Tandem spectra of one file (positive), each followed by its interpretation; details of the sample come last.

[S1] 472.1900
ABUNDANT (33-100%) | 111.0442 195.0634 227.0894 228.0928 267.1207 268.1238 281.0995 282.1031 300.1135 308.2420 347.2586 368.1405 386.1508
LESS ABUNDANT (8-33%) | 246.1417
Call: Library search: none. No confident formula. By mass alone: 111.0442 C6H7O2+. Observed at 434 s.

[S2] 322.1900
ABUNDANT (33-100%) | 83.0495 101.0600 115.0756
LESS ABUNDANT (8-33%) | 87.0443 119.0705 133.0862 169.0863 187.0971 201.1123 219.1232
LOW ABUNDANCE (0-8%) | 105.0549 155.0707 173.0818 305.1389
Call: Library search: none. No confident formula. By mass alone: 133.0862 C6H13O3+, 119.0705 C5H11O3+, 115.0756 C6H11O2+, 105.0549 C4H9O3+, 101.0600 C5H9O2+, 87.0443 C4H7O2+, 83.0495 C5H7O+. Observed at 424 s.

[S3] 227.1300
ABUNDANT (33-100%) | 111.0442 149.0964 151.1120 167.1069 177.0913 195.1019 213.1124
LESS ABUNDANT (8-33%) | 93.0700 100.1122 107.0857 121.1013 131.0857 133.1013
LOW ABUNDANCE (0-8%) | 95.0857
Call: Ion C12H19O4+, likely [M+H]+ of C12H18O4; structure open. Observed at 423 s.

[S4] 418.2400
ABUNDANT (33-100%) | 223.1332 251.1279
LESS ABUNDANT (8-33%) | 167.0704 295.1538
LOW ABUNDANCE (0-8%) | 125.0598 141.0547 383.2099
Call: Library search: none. No confident formula. By mass alone: 167.0704 C9H11O3+, 141.0547 C7H9O3+, 125.0598 C7H9O2+. Observed at 442 s.

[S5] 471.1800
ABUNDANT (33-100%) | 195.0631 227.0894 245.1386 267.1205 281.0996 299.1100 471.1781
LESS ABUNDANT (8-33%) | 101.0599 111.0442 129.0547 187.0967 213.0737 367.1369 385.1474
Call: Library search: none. No confident formula. By mass alone: 129.0547 C6H9O3+, 111.0442 C6H7O2+, 101.0599 C5H9O2+. Observed at 433 s.

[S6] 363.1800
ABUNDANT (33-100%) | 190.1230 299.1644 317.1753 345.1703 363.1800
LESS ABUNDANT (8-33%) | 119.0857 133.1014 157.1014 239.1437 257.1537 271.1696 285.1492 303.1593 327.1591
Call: Ion C20H27O6+, likely [M+H]+ of C20H26O6; structure open. Observed at 425 s.

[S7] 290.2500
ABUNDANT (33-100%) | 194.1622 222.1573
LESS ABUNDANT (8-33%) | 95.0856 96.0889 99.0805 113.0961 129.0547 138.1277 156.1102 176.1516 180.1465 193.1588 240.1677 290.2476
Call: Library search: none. No confident formula. Observed at 430 s.

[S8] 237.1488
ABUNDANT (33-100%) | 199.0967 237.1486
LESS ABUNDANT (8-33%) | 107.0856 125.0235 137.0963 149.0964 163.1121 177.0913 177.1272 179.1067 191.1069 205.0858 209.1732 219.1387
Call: Ion C14H21O3+, likely [M+H]+ of C14H20O3; structure open. Observed at 435 s.

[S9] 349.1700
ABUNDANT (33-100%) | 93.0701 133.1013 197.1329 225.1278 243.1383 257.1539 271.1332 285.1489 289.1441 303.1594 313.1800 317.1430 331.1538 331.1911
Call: Reads as calcium adduct ion (CaC15H32NO3Cl+). Observed at 427 s.

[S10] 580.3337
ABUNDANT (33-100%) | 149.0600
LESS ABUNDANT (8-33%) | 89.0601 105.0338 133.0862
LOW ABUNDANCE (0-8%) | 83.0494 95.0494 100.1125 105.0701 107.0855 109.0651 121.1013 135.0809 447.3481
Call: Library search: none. Tentative formulas, best first: C27H50NO12+, score 0.85. By mass alone: 135.0809 C9H11O+, 133.0862 C6H13O3+, 109.0651 C7H9O+, 107.0855 C8H11+, 105.0701 C8H9+, 100.1125 C6H14N+, 95.0494 C6H7O+, 89.0601 C4H9O2+. Often a marker: 89.0601 (polyethylene glycol unit); isomers are possible. Observed at 425 s.

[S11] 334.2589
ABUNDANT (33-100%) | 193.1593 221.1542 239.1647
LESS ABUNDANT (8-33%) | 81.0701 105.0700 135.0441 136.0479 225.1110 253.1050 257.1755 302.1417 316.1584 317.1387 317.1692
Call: Ion C17H36NO5+, likely [M+NH4]+ of C17H32O5; structure open. This scan alone may not settle the call. Observed at 430 s.

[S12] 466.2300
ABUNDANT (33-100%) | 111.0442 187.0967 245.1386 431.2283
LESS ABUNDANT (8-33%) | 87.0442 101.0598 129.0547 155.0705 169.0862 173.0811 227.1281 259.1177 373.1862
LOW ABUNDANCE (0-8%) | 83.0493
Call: Best ion formula, uncertain: C20H36NO11+. Observed at 434 s.
Possible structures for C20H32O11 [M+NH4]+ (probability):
- CC(O)CC(=O)OC(C)CC(=O)OC(C)CC(=O)OC(C)CC(=O)OC(C)CC(=O)O, p=36%
- other, p=64%

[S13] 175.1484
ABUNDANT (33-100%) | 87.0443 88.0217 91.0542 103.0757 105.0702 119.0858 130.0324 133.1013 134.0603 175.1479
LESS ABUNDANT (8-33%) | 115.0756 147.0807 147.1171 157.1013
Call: Composition C13H19+; not identified further. Observed at 431 s.

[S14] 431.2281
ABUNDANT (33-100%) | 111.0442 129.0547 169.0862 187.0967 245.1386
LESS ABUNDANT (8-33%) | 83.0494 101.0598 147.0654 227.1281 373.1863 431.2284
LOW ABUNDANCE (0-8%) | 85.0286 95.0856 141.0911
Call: Ion C21H35O9+, likely [M+H]+ of C21H34O9; structure open. Observed at 433 s.

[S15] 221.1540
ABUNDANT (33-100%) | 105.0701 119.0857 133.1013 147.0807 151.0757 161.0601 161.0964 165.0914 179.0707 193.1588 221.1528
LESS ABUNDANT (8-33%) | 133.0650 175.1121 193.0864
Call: Composition C14H21O2+; not identified further. Observed at 437 s.

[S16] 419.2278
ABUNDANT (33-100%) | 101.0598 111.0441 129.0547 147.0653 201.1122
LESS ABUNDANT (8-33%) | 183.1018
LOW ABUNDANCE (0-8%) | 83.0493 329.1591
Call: [M+H]+ of C20H34O9; best candidate, uncertain: (AA-BD)2 linear, O=C(O)CCCCC(=O)OCCCCOC(=O)CCCCC(=O)OCCCCO. Observed at 444 s.
Possible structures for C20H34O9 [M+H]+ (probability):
- (AA-BD)2 linear, O=C(O)CCCCC(=O)OCCCCOC(=O)CCCCC(=O)OCCCCO, p=61%
- other, p=39%

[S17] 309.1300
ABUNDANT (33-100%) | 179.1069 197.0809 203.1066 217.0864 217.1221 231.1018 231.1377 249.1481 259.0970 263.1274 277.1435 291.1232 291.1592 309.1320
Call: Best ion formula, uncertain: C14H22NaO6+. This ion alone may not settle the call. Observed at 441 s.

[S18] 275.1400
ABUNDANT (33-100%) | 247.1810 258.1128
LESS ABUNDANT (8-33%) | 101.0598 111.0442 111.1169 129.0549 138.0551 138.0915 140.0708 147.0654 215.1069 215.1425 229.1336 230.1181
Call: Best ion formula, uncertain: C15H19N2O3+. Observed at 437 s.

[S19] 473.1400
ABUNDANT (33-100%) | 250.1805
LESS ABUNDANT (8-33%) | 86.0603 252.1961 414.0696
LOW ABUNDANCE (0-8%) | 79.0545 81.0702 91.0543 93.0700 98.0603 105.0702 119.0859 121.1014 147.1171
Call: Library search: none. Tentative formulas, best first: C19H25N2O12+, score 0.24. By mass alone: 105.0702 C8H9+, 93.0700 C7H9+, 86.0603 C4H8NO+, 79.0545 C6H7+. Observed at 432 s.

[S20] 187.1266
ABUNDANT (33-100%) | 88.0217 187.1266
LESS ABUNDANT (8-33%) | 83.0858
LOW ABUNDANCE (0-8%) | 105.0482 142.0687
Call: [M+H]+ of C9H18N2S, probably 3-cyclohexyl-1,1-dimethylthiourea, CN(C)C(=S)NC1CCCCC1. Observed at 435 s.
Possible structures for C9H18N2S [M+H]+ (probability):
- 3-cyclohexyl-1,1-dimethylthiourea, CN(C)C(=S)NC1CCCCC1, p=76%
- other, p=24%

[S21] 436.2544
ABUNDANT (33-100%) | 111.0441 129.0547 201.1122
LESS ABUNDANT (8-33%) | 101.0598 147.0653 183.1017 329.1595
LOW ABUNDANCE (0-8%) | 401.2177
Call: [M+NH4]+ of C20H34O9, probably (AA-BD)2 linear, O=C(O)CCCCC(=O)OCCCCOC(=O)CCCCC(=O)OCCCCO. Observed at 444 s.
Possible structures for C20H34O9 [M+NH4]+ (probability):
- (AA-BD)2 linear, O=C(O)CCCCC(=O)OCCCCOC(=O)CCCCC(=O)OCCCCO, p=82%
- other, p=18%

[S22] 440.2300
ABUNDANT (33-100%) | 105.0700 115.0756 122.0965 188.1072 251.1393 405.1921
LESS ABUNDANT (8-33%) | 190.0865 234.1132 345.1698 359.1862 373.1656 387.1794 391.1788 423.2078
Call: Best ion formula, uncertain: C23H30N5O4+. Observed at 442 s.

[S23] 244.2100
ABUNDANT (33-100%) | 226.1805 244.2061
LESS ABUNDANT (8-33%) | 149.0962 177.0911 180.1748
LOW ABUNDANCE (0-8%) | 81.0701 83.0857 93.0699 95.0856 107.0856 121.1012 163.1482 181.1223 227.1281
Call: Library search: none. No confident formula. By mass alone: 83.0857 C6H11+. Observed at 439 s.

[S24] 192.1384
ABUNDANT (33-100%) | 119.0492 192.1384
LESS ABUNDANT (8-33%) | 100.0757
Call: [M+H]+ of C12H17NO; best candidate, uncertain: DEET, CCN(CC)C(=O)c1cccc(C)c1. Class: Benzene and substituted derivatives. Observed at 443 s.
Possible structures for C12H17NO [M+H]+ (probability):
- DEET, CCN(CC)C(=O)c1cccc(C)c1, p=53%
- other, p=47%

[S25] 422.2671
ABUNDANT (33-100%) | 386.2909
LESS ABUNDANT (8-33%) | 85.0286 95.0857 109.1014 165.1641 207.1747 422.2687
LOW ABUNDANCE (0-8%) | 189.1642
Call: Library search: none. No confident formula. Precursor loses HCl to 386.2909. By mass alone: 165.1641 C12H21+, 109.1014 C8H13+, 95.0857 C7H11+, 85.0286 C4H5O2+. Observed at 431 s.

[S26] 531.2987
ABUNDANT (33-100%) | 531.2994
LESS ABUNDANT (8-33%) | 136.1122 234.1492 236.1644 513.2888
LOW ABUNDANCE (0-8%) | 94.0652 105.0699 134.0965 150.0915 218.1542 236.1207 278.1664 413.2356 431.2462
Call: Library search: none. Tentative formulas, best first: C30H44ClN2O4+, score 0.21. Precursor loses H2O to 513.2888. By mass alone: 150.0915 C9H12NO+, 136.1122 C9H14N+, 134.0965 C9H12N+, 105.0699 C8H9+, 94.0652 C6H8N+. Observed at 440 s.

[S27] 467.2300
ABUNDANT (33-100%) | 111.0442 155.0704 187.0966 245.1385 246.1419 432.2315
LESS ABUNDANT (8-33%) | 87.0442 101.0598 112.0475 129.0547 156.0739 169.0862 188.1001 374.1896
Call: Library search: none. No confident formula. By mass alone: 169.0862 C9H13O3+, 155.0704 C8H11O3+, 129.0547 C6H9O3+, 111.0442 C6H7O2+, 101.0598 C5H9O2+, 87.0442 C4H7O2+. Observed at 433 s.

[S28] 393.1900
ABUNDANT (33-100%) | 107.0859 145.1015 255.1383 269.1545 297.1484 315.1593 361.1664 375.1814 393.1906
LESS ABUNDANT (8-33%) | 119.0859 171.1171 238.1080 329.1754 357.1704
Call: Ion C21H29O7+, likely [M+H]+ of C21H28O7; structure open. Observed at 427 s.

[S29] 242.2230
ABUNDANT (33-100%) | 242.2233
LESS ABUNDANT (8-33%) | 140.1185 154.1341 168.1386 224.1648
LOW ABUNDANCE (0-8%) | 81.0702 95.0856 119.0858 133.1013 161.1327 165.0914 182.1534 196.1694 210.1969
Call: Ion C13H28N3O+, likely [M+H]+ of C13H27N3O; structure open. Observed at 425 s.

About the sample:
Source given for the study: environmental samples
MS platform: Q Exactive
Preparation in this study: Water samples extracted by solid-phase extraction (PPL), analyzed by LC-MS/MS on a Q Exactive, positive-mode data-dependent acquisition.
Extract: solid-phase extraction (PPL)
Setting: coral reef, Moorea
Material: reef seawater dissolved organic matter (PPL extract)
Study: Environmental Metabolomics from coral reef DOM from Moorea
